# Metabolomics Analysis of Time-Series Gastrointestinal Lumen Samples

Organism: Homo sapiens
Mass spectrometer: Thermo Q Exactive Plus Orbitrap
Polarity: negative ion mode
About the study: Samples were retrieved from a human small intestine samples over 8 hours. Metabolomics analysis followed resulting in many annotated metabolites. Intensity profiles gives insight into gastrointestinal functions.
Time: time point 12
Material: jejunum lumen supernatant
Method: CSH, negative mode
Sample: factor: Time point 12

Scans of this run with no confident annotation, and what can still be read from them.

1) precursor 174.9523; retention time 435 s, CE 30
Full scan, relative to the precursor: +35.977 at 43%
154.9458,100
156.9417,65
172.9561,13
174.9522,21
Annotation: Mass differences fit H2O to 156.9417, HF to 154.9458.

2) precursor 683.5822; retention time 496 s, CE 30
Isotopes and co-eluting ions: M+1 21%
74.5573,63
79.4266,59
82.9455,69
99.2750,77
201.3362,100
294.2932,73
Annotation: Ion formula probably C41H79O7-. This scan alone may not settle the call. Much of the strong signal is not assigned to this ion.

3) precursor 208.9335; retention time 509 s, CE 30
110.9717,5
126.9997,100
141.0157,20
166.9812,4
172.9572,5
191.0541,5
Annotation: Likely magnesium adduct ion: MgC3H2O7Cl-. Estimated probability 0.50.

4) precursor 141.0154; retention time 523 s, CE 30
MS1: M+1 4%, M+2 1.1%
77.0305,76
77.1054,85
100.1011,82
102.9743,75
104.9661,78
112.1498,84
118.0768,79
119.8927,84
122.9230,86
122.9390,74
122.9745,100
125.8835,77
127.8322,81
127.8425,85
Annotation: Reads as inorganic or metal-containing ion. Estimated probability 0.65.

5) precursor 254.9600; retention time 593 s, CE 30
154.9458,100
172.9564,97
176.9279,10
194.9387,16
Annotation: Reads as inorganic or metal-containing ion. Estimated probability 0.80. The spectrum may be mixed.

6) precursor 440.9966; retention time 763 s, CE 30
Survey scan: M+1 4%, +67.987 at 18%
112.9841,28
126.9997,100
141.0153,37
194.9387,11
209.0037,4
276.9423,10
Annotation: Likely salt cluster ion: C10H12O10F3Na4-. Estimated probability 0.86.
